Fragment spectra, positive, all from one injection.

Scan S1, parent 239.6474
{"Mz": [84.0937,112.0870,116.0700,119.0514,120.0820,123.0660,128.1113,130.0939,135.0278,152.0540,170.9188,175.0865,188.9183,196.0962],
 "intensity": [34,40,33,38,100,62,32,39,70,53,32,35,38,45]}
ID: No formula scored well. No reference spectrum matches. tR 43 s.

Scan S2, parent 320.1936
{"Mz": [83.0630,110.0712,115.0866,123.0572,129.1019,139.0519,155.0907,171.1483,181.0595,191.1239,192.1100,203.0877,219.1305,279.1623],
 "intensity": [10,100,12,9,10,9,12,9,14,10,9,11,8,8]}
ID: Fragments with one fitting formula: 115.0866 C5H11N2O+. No formula scored well. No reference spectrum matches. tR 78 s.

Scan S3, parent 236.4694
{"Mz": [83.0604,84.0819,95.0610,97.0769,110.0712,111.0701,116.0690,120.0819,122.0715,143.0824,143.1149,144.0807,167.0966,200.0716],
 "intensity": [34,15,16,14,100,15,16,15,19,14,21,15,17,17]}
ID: No formula scored well. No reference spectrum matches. tR 93 s.

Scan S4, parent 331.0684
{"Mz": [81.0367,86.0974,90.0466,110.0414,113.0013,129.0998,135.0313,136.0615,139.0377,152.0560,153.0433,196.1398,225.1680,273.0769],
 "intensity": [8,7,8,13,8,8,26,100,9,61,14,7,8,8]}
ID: Ion formula probably C17H12N2NaO4+. tR 94 s.

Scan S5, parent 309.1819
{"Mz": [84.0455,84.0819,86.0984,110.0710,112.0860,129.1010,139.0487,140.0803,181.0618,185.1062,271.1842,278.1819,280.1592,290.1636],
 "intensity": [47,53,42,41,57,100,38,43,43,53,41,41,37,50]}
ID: Fragments with one fitting formula: 84.0455 C4H6NO+. No formula scored well. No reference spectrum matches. tR 109 s.

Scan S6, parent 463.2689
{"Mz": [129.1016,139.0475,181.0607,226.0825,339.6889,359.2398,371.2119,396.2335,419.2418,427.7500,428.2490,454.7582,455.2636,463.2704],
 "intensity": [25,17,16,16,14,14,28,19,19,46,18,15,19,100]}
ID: No formula scored well. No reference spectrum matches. tR 110 s.

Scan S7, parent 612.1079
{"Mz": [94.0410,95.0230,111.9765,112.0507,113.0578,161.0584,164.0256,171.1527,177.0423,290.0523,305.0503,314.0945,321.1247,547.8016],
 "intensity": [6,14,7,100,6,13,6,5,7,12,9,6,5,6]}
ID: Ion formula probably C19H28N5O14P2+. Class: Pyrimidine nucleotides. Estimated probability 0.64. tR 116 s.
Structure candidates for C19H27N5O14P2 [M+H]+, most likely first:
- Cc1cn(C2CC(O)C(COP(=O)(O)OC3CC(n4ccc(N)nc4=O)OC3COP(=O)(O)O)O2)c(=O)[nH]c1=O 6%
- Cc1cn(C2CC(O)C(COP(=O)(O)OP(=O)(O)OCC3OC(n4ccc(N)nc4=O)CC3O)O2)c(=O)[nH]c1=O 6%
- none of these 88%
Peaks:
- 177.0423 C5H10N2O3P+
- 112.0507 C4H6N3O+
- 95.0230 C4H3N2O+

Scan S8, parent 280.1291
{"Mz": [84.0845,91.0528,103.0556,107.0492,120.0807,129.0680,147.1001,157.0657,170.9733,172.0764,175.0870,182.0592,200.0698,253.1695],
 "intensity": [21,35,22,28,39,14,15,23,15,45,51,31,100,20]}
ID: [M+H]+ of C13H17N3O4; a weak lead is asparaginyl-phenylalanine, NC(=O)CC(N)C(=O)NC(Cc1ccccc1)C(=O)O or something close to it. Estimated probability 0.58. tR 119 s.
Structure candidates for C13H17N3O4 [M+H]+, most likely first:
- asparaginyl-phenylalanine, NC(=O)CC(N)C(=O)NC(Cc1ccccc1)C(=O)O 29%
- Phe-Asn, NC(=O)CC(NC(=O)C(N)Cc1ccccc1)C(=O)O 6%
- none of these 65%
Peaks:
- 200.0698 C12H10NO2+
- 182.0592 C12H8NO+
- 175.0870 C10H11N2O+
- 172.0764 C11H10NO+
- 157.0657 C11H9O+
- 107.0492 C7H7O+

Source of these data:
Organism: Solanum tuberosum
Mass spectrometer: maXis Impact
Method: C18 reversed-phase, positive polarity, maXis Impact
Material: potato tuber
Treatment: Baked
Flesh color: Purple
Strain: All Blue
Project: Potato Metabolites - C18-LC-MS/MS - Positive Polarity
